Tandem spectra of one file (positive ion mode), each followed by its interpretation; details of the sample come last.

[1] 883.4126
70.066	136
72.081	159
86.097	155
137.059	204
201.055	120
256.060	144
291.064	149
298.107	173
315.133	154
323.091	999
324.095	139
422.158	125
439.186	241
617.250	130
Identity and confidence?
Small ions: 86.097 C5H12N+, 72.081 C4H10N+, 70.066 C4H8N+. Commonly read as 86.097 (leucine or isoleucine immonium), though other structures fit. tR 205 s.

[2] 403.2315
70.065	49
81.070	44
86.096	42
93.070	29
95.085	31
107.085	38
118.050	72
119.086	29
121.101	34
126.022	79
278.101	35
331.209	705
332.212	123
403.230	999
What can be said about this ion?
Ion C18H36NaO8+, likely [M+Na]+ of C18H36O8; structure open. Confidence 0.89. tR 203 s.
Assigned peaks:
  m/z 81.070 C6H9+
  m/z 93.070 C7H9+
  m/z 95.085 C7H11+
  m/z 107.085 C8H11+
  m/z 119.086 C9H11+
  m/z 331.209 C15H32NaO6+
  m/z 403.230 precursor
Ranked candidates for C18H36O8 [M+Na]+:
  CCC(C)COCCOCCOCCOCCOCCOCCC(=O)O (30%)
  CCCCCOCCOCCOCCOCCOCCOCCC(=O)O (30%)
  not listed (40%)

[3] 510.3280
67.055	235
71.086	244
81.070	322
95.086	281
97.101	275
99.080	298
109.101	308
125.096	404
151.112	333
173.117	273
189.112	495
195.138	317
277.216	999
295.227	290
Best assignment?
Ion C24H48NO10+, likely [M+NH4]+ of C24H44O10; structure open. Confidence 0.90. tR 209 s.
Assigned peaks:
  m/z 67.055 C5H7+
  m/z 71.086 C5H11+
  m/z 81.070 C6H9+
  m/z 95.086 C7H11+
  m/z 97.101 C7H13+
  m/z 99.080 C6H11O+
  m/z 109.101 C8H13+
  m/z 125.096 C8H13O+
  m/z 151.112 C10H15O+
  m/z 173.117 C9H17O3+
  m/z 189.112 C9H17O4+
  m/z 195.138 C12H19O2+
  m/z 277.216 C18H29O2+

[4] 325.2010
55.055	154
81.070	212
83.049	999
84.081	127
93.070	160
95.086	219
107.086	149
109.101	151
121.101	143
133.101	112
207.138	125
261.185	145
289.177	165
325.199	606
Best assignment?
Neutral losses: CH2O2 + H2O to 261.185. Small ions: 133.101 C10H13+, 109.101 C8H13+, 107.086 C8H11+, 95.086 C7H11+, 93.070 C7H9+, 84.081 C5H10N+, 81.070 C6H9+, 55.055 C4H7+. tR 209 s.

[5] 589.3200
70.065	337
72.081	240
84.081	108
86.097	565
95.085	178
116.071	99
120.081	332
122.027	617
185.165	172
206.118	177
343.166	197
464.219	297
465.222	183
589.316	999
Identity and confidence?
Small ions: 120.081 C8H10N+, 116.071 C5H10NO2+, 95.085 C7H11+, 86.097 C5H12N+, 84.081 C5H10N+, 72.081 C4H10N+, 70.065 C4H8N+. Commonly read as 120.081 (phenylalanine immonium), 86.097 (leucine or isoleucine immonium), 84.081 (lysine or pipecolate immonium), though other structures fit. tR 204 s.

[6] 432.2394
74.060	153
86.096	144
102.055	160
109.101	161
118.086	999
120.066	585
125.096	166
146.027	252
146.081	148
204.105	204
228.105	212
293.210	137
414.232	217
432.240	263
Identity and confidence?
Best ion formula, uncertain: C21H38NO6S+. A better scan would help confirm this. Confidence 0.75. tR 207 s.
Assigned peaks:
  m/z 74.060 C3H8NO+
  m/z 86.096 C5H12N+
  m/z 102.055 C4H8NO2+
  m/z 109.101 C8H13+
  m/z 118.086 C5H12NO2+
  m/z 120.066 C4H10NO3+
  m/z 125.096 C8H13O+
  m/z 146.027 C5H8NO2S+
  m/z 146.081 C6H12NO3+
  m/z 204.105 C9H18NO2S+
  m/z 228.105 C11H18NO2S+
  m/z 293.210 C18H29O3+
  m/z 414.232 C21H36NO5S+
  m/z 432.240 precursor

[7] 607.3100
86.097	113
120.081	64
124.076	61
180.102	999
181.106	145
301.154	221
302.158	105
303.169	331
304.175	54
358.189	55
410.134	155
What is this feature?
Ion C33H43N4O7+, likely [M+H]+ of C33H42N4O7; structure open. Likely class: Tetrapyrroles and derivatives. Confidence 0.74. tR 212 s.
Assigned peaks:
  m/z 86.097 C5H12N+
  m/z 120.081 C8H10N+
  m/z 124.076 C7H10NO+
  m/z 180.102 C10H14NO2+
  m/z 301.154 C17H21N2O3+
  m/z 303.169 C17H23N2O3+
  m/z 410.134 C21H20N3O6+

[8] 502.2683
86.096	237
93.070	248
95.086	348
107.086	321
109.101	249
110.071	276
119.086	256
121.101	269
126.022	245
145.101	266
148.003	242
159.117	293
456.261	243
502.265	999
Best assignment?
Candidate ion formulas, none certain: C30H36N3O4+, score 0.12. Small ions: 159.117 C12H15+, 145.101 C11H13+, 119.086 C9H11+, 109.101 C8H13+, 107.086 C8H11+, 95.086 C7H11+, 93.070 C7H9+, 86.096 C5H12N+. Commonly read as 86.096 (leucine or isoleucine immonium), though other structures fit. tR 204 s.

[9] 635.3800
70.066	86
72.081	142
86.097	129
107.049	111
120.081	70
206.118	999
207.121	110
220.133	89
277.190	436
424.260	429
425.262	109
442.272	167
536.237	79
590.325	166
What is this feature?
Neutral losses: C2H7N to 590.325. Small ions: 120.081 C8H10N+, 86.097 C5H12N+, 72.081 C4H10N+, 70.066 C4H8N+. tR 198 s.

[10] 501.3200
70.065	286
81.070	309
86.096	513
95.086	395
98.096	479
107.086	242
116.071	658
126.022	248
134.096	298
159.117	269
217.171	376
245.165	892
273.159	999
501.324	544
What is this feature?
Small ions: 159.117 C12H15+, 134.096 C9H12N+, 116.071 C5H10NO2+, 107.086 C8H11+, 98.096 C6H12N+, 95.086 C7H11+, 86.096 C5H12N+, 81.070 C6H9+, 70.065 C4H8N+. Commonly read as 86.096 (leucine or isoleucine immonium), 70.065 (proline immonium), though other structures fit. tR 208 s.

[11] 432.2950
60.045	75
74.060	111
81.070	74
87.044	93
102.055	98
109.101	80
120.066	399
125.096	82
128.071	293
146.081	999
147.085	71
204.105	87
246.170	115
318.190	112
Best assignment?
Candidate ion formulas, none certain: C22H42NO7+, score 0.46. Small ions: 146.081 C6H12NO3+, 120.066 C4H10NO3+, 109.101 C8H13+, 102.055 C4H8NO2+, 87.044 C4H7O2+, 81.070 C6H9+, 74.060 C3H8NO+, 60.045 C2H6NO+. tR 203 s.

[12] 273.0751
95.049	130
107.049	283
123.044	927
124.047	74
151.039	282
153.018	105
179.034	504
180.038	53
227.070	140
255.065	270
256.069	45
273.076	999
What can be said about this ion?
Tentatively BIDD:ER0071, O=C1c2c(O)cc(O)cc2OCC1c1ccc(O)cc1 (C15H12O5, [M+H]+). Likely class: Isoflavonoids. Confidence 0.52. tR 208 s.
Assigned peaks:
  m/z 95.049 C6H7O+
  m/z 107.049 C7H7O+
  m/z 123.044 C7H7O2+
  m/z 151.039 C8H7O3+
  m/z 153.018 C7H5O4+
  m/z 179.034 C9H7O4+
  m/z 227.070 C14H11O3+
  m/z 255.065 C15H11O4+
  m/z 273.076 precursor
Ranked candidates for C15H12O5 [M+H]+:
  BIDD:ER0071, O=C1c2c(O)cc(O)cc2OCC1c1ccc(O)cc1 (52%)
  6-Hydroxydihydrodaidzein, O=C1c2cc(O)c(O)cc2OCC1c1ccc(O)cc1 (18%)
  8-Hydroxydihydrodaidzein, O=C1c2ccc(O)c(O)c2OCC1c1ccc(O)cc1 (5%)
  7,8-dihydroxy-3-(4-hydroxyphenyl)-3,4-dihydrochromen-2-one, O=C1Oc2c(ccc(O)c2O)CC1c1ccc(O)cc1 (4%)
  not listed (21%)

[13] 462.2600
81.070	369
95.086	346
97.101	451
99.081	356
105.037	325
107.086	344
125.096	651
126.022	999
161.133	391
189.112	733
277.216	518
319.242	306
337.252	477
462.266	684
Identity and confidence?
Candidate ion formulas, none certain: C20H42NNaO7P+, score 0.19; C24H36N3O6+, score 0.13. Small ions: 161.133 C12H17+, 107.086 C8H11+, 97.101 C7H13+, 95.086 C7H11+, 81.070 C6H9+. tR 196 s.

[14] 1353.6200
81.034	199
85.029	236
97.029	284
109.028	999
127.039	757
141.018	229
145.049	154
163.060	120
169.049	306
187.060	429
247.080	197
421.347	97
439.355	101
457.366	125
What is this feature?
Small ions: 85.029 C4H5O2+. tR 205 s.

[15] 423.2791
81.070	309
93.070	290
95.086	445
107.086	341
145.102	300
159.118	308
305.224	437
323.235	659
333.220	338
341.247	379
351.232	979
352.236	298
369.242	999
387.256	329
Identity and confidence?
Candidate ion formulas, none certain: C22H39N4O2S+, score 0.10. Small ions: 159.118 C12H15+, 145.102 C11H13+, 107.086 C8H11+, 95.086 C7H11+, 93.070 C7H9+, 81.070 C6H9+. tR 197 s.

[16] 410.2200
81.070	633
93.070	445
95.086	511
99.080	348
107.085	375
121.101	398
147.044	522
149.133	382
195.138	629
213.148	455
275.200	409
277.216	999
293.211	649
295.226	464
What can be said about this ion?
Small ions: 149.133 C11H17+, 107.085 C8H11+, 95.086 C7H11+, 93.070 C7H9+, 81.070 C6H9+. tR 208 s.

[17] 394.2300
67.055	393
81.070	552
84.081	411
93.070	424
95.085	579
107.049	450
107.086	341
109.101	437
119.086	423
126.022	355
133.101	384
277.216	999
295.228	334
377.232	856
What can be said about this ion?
Small ions: 133.101 C10H13+, 119.086 C9H11+, 109.101 C8H13+, 107.086 C8H11+, 95.085 C7H11+, 93.070 C7H9+, 84.081 C5H10N+, 81.070 C6H9+, 67.055 C5H7+. Commonly read as 84.081 (lysine or pipecolate immonium), though other structures fit. tR 201 s.

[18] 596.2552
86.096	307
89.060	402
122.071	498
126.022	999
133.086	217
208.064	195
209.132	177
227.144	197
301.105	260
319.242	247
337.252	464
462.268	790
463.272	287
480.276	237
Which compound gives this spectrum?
[M+H]+ of C26H45NO10S2; a weak lead is 3-Sulfocholyltaurine, CC(CCC(=O)NCCS(=O)(=O)O)C1CCC2C3C(O)CC4CC(OS(=O)(=O)O)CCC4(C)C3CC(O)C12C or something close to it. Likely class: Steroids and steroid derivatives. A better scan would help confirm this. Confidence 0.51. tR 207 s.
Assigned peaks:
  m/z 86.096 C5H12N+
  m/z 89.060 C4H9O2+
  m/z 126.022 C2H8NO3S+
  m/z 133.086 C6H13O3+
  m/z 208.064 C7H14NO4S+
  m/z 209.132 C16H17+
  m/z 227.144 C16H19O+
  m/z 319.242 C24H31+
  m/z 337.252 C24H33O+
  m/z 462.268 C22H40NO9+
Ranked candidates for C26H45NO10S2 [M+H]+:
  3-Sulfocholyltaurine, CC(CCC(=O)NCCS(=O)(=O)O)C1CCC2C3C(O)CC4CC(OS(=O)(=O)O)CCC4(C)C3CC(O)C12C (25%)
  CC(CCC(=O)NCCS(=O)(=O)O)C1CCC2C3C(OS(=O)(=O)O)CC4CC(O)CCC4(C)C3CC(O)C12C (10%)
  CC(CCC(=O)NCCS(=O)(=O)O)C1CCC2C3C(OS(=O)(=O)O)C(O)C4CC(O)CCC4(C)C3CCC12C (3%)
  not listed (62%)

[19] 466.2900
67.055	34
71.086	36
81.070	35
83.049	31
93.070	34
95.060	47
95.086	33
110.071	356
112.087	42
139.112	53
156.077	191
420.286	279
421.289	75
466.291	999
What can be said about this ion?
Best ion formula, uncertain: C24H40N3O6+. Confidence 0.64. tR 197 s.
Assigned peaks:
  m/z 67.055 C5H7+
  m/z 71.086 C5H11+
  m/z 81.070 C6H9+
  m/z 83.049 C5H7O+
  m/z 93.070 C7H9+
  m/z 95.060 C5H7N2+
  m/z 95.086 C7H11+
  m/z 110.071 C5H8N3+
  m/z 112.087 C5H10N3+
  m/z 139.112 C9H15O+
  m/z 156.077 C6H10N3O2+
  m/z 420.286 C23H38N3O4+
  m/z 466.291 precursor

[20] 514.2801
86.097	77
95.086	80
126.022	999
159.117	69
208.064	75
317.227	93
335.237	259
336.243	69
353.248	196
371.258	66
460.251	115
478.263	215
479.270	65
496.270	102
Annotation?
Tentatively 7-oxo-taurodeoxycholate, CC(CCC(=O)NCCS(=O)(=O)O)C1CCC2C3C(=O)CC4CC(O)CCC4(C)C3CC(O)C12C (C26H43NO7S, [M+H]+). Likely class: Steroids and steroid derivatives. Confidence 0.52. tR 199 s.
Assigned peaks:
  m/z 86.097 C5H12N+
  m/z 95.086 C7H11+
  m/z 126.022 C2H8NO3S+
  m/z 159.117 C12H15+
  m/z 208.064 C7H14NO4S+
  m/z 317.227 C24H29+
  m/z 335.237 C24H31O+
  m/z 353.248 C24H33O2+
  m/z 371.258 C24H35O3+
  m/z 460.251 C26H38NO4S+
  m/z 478.263 C26H40NO5S+
  m/z 496.270 C26H42NO6S+
Ranked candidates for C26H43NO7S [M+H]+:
  7-oxo-taurodeoxycholate, CC(CCC(=O)NCCS(=O)(=O)O)C1CCC2C3C(=O)CC4CC(O)CCC4(C)C3CC(O)C12C (52%)
  not listed (48%)

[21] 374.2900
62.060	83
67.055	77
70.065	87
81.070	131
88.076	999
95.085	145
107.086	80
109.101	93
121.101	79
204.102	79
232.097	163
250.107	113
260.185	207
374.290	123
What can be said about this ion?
Best ion formula, uncertain: C20H40NO5+. A better scan would help confirm this. Confidence 0.75. tR 203 s.
Assigned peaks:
  m/z 62.060 C2H8NO+
  m/z 67.055 C5H7+
  m/z 70.065 C4H8N+
  m/z 81.070 C6H9+
  m/z 88.076 C4H10NO+
  m/z 95.085 C7H11+
  m/z 107.086 C8H11+
  m/z 109.101 C8H13+
  m/z 260.185 C13H26NO4+
  m/z 374.290 precursor

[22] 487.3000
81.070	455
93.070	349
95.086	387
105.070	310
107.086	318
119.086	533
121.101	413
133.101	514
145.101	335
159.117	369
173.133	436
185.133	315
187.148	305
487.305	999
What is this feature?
Candidate ion formulas, none certain: C24H43N2O8+, score 0.12. Small ions: 173.133 C13H17+, 159.117 C12H15+, 145.101 C11H13+, 133.101 C10H13+, 119.086 C9H11+, 107.086 C8H11+, 105.070 C8H9+, 95.086 C7H11+, 93.070 C7H9+, 81.070 C6H9+. tR 206 s.

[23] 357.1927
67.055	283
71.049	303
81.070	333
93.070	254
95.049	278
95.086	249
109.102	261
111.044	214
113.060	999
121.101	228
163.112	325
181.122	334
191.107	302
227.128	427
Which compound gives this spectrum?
Ion C18H29O7+, likely [M+H]+ of C18H28O7; structure open. A better scan would help confirm this. Confidence 0.71. tR 201 s.
Assigned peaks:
  m/z 67.055 C5H7+
  m/z 71.049 C4H7O+
  m/z 81.070 C6H9+
  m/z 93.070 C7H9+
  m/z 95.049 C6H7O+
  m/z 95.086 C7H11+
  m/z 109.102 C8H13+
  m/z 111.044 C6H7O2+
  m/z 113.060 C6H9O2+
  m/z 163.112 C11H15O+
  m/z 181.122 C11H17O2+
  m/z 191.107 C12H15O2+
  m/z 227.128 C12H19O4+

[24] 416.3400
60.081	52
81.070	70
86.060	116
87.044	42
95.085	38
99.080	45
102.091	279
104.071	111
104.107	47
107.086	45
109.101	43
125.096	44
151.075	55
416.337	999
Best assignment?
Best ion formula, uncertain: C23H46NO5+. A better scan would help confirm this. Confidence 0.58. tR 206 s.
Assigned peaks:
  m/z 60.081 C3H10N+
  m/z 81.070 C6H9+
  m/z 86.060 C4H8NO+
  m/z 87.044 C4H7O2+
  m/z 95.085 C7H11+
  m/z 99.080 C6H11O+
  m/z 102.091 C5H12NO+
  m/z 104.071 C4H10NO2+
  m/z 104.107 C5H14NO+
  m/z 107.086 C8H11+
  m/z 109.101 C8H13+
  m/z 125.096 C8H13O+
  m/z 151.075 C9H11O2+
  m/z 416.337 precursor

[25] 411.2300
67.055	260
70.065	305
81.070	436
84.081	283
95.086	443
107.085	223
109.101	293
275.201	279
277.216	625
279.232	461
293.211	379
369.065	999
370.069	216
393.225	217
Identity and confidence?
Small ions: 109.101 C8H13+, 107.085 C8H11+, 95.086 C7H11+, 84.081 C5H10N+, 81.070 C6H9+, 70.065 C4H8N+, 67.055 C5H7+. Commonly read as 84.081 (lysine or pipecolate immonium), 70.065 (proline immonium), though other structures fit. tR 202 s.

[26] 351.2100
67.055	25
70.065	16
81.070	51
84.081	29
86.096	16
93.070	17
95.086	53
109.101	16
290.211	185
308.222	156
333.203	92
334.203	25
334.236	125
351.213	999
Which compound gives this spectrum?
Reads as metal adduct ion. Confidence 0.56. tR 201 s.

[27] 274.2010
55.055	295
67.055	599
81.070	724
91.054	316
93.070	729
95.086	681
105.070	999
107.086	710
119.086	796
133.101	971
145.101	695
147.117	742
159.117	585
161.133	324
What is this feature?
Ion C14H28NO4+, likely [M+H]+ of C14H27NO4; structure open. Confidence 0.71. tR 211 s.
Assigned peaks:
  m/z 55.055 C4H7+
  m/z 67.055 C5H7+
  m/z 81.070 C6H9+
  m/z 91.054 C7H7+
  m/z 93.070 C7H9+
  m/z 95.086 C7H11+
  m/z 105.070 C8H9+
  m/z 107.086 C8H11+
  m/z 119.086 C9H11+
  m/z 133.101 C10H13+
  m/z 145.101 C11H13+
  m/z 147.117 C11H15+
  m/z 159.117 C12H15+
  m/z 161.133 C12H17+

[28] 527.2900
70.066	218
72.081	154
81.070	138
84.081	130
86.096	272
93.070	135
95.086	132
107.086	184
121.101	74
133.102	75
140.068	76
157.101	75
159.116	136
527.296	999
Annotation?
Candidate ion formulas, none certain: C33H39N2O4+, score 0.10. Small ions: 159.116 C12H15+, 157.101 C12H13+, 133.102 C10H13+, 107.086 C8H11+, 95.086 C7H11+, 93.070 C7H9+, 86.096 C5H12N+, 84.081 C5H10N+, 81.070 C6H9+, 72.081 C4H10N+, 70.066 C4H8N+. Commonly read as 86.096 (leucine or isoleucine immonium), 84.081 (lysine or pipecolate immonium), 70.066 (proline immonium), though other structures fit. tR 207 s.

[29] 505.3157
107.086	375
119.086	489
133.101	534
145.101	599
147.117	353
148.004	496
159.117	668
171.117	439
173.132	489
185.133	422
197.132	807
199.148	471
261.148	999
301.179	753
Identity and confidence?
Ion C29H45O7+, likely [M+H]+ of C29H44O7; structure open. Confidence 0.71. tR 211 s.
Assigned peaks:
  m/z 107.086 C8H11+
  m/z 119.086 C9H11+
  m/z 133.101 C10H13+
  m/z 145.101 C11H13+
  m/z 147.117 C11H15+
  m/z 159.117 C12H15+
  m/z 171.117 C13H15+
  m/z 173.132 C13H17+
  m/z 185.133 C14H17+
  m/z 197.132 C15H17+
  m/z 199.148 C15H19+
  m/z 261.148 C16H21O3+
  m/z 301.179 C19H25O3+
Ranked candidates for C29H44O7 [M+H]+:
  COC(=O)CCC(C)C1CCC2C3C(OC(C)=O)CC4CC(OC(C)=O)CCC4(C)C3CC(=O)C12C (5%)
  COC(=O)CCC(C)C1CCC2C3C(OC(C)=O)CC4C(OC(C)=O)C(=O)CCC4(C)C3CCC12C (4%)
  COC(=O)CCC(C)C1CCC2C3CCC4CC(OC(C)=O)CCC4(C)C3C(=O)C(OC(C)=O)C12C (4%)
  not listed (87%)

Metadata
Sample origin: Mus musculus
Mass spectrometer: Q Exactive
Preparation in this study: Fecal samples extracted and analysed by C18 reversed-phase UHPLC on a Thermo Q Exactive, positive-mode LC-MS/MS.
Medium: regular chow diet
Time: day 4 of sleep disruption
Strain: C57BL/6N
Latitude and longitude as deposited: 42.06 N, 87.67 W
Method: C18 RP UHPLC, Q Exactive, positive mode
Treatment: sleep disruption
Material: feces
Title: ONR MouseStudy
Tags: Sleep Disruption
